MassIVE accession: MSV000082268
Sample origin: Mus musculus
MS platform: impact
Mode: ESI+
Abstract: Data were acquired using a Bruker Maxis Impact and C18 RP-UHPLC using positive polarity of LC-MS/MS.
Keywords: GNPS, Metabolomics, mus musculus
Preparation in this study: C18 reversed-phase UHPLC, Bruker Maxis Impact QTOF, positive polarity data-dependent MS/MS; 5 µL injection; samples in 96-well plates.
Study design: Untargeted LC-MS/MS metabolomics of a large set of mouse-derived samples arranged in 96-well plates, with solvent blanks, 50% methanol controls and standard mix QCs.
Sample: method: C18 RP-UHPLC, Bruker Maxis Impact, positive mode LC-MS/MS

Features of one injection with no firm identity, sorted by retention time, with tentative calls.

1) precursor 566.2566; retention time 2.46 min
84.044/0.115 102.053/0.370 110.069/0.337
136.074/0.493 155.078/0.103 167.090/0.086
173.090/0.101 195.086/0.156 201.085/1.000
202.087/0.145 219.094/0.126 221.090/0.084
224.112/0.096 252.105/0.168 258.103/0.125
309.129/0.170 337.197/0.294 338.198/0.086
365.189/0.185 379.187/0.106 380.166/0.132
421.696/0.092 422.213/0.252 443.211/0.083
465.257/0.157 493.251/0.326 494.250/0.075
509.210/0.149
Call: Tentative composition C24H36N7O9+. Confidence 0.58.
Peak assignments: 84.044 C4H6NO+; 102.053 C4H8NO2+; 136.074 C8H10NO+; 173.090 C7H13N2O3+; 201.085 C8H13N2O4+; 221.090 C11H13N2O3+; 224.112 C9H14N5O2+; 258.103 C5H16N5O7+; 379.187 C13H27N6O7+; 443.211 C19H31N4O8+

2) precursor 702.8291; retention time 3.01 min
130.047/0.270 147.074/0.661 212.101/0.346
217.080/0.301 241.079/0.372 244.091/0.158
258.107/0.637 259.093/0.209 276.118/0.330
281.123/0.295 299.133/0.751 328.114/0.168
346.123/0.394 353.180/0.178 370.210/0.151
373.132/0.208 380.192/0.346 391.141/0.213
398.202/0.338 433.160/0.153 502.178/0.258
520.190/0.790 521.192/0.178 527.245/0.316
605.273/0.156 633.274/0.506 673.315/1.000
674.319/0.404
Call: Fragments with one fitting formula: 147.074 C5H11N2O3+. Formula: undetermined. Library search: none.

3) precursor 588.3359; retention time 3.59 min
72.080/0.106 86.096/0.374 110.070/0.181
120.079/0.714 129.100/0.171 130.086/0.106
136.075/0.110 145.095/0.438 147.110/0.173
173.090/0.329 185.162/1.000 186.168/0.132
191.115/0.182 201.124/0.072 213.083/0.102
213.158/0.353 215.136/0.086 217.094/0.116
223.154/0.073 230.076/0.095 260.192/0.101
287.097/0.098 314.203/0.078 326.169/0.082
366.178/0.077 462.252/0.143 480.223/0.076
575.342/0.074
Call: Tentative composition C30H46N5O7+. This ion alone may not settle the call. Confidence 0.62.
Peak assignments: 72.080 C4H10N+; 86.096 C5H12N+; 110.070 C5H8N3+; 120.079 C8H10N+; 129.100 C6H13N2O+; 130.086 C6H12NO2+; 136.075 C8H10NO+; 145.095 C6H13N2O2+; 173.090 C7H13N2O3+; 185.162 C10H21N2O+; 191.115 C11H15N2O+; 213.158 C11H21N2O2+; 215.136 C10H19N2O3+; 217.094 C12H13N2O2+; 223.154 C11H19N4O+; 287.097 C10H15N4O6+; 314.203 C15H28N3O4+; 366.178 C21H24N3O3+; 462.252 C24H36N3O6+

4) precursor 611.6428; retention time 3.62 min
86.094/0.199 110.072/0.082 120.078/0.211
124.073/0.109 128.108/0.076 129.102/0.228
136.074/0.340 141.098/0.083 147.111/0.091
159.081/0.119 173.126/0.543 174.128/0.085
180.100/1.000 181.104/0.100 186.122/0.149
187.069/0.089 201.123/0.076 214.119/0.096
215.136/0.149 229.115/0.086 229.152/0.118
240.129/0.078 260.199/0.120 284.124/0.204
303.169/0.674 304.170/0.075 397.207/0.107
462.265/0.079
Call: Fragments with one fitting formula: 147.111 C6H15N2O2+, 86.094 C5H12N+. Ranked ion formulas (unconfirmed): C39H83N2O2+ 0.19. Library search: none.

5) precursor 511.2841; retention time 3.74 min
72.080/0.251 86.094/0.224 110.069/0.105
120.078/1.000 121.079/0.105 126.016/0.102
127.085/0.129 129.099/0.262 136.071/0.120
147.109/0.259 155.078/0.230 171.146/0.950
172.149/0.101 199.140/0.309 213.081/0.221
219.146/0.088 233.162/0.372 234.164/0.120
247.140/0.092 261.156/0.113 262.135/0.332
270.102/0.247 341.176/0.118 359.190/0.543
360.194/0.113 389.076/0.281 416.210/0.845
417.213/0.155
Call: Fragments with one fitting formula: 86.094 C5H12N+, 72.080 C4H10N+. Formula: undetermined. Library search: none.

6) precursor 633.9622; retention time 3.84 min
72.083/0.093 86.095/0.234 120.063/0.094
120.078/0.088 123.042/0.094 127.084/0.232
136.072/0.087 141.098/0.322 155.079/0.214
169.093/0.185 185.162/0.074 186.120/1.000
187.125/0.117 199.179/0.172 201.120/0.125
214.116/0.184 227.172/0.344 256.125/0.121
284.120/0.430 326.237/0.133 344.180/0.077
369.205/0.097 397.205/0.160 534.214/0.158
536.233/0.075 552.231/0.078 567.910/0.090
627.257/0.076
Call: Fragments with one fitting formula: 120.063 C4H10NO3+, 86.095 C5H12N+. Formula: undetermined. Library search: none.

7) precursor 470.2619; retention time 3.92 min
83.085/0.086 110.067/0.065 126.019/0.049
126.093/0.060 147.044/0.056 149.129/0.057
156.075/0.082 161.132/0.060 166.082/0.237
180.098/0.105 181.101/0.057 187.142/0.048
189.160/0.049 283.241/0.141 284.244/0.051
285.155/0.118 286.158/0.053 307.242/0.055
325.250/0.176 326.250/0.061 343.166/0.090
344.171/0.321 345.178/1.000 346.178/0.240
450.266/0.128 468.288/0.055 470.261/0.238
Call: Fragments with one fitting formula: 161.132 C12H17+, 83.085 C6H11+. Formula: undetermined. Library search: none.

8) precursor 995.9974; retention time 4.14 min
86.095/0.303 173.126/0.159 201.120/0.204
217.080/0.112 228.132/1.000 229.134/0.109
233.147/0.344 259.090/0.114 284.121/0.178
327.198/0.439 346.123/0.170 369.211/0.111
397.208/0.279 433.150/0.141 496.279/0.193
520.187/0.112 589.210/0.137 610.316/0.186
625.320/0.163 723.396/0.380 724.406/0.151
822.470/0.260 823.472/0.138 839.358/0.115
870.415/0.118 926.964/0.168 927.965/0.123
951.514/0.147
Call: Fragments with one fitting formula: 86.095 C5H12N+. Formula: undetermined. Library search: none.

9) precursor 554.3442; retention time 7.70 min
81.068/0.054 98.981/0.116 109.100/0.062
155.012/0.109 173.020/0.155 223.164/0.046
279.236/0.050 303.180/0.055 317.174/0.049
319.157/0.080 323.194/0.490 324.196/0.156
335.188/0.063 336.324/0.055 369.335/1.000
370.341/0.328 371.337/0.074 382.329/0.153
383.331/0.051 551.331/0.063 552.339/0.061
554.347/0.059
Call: Probably LPS 20:0, C26H52NO9P, as [M+H]+. Confidence 0.73.
Peak assignments: 81.068 C6H9+; 109.100 C8H13+; 173.020 C3H10O6P+; 323.194 C15H32O5P+; 336.324 C22H42NO+; 369.335 C23H45O3+; 382.329 C23H44NO3+
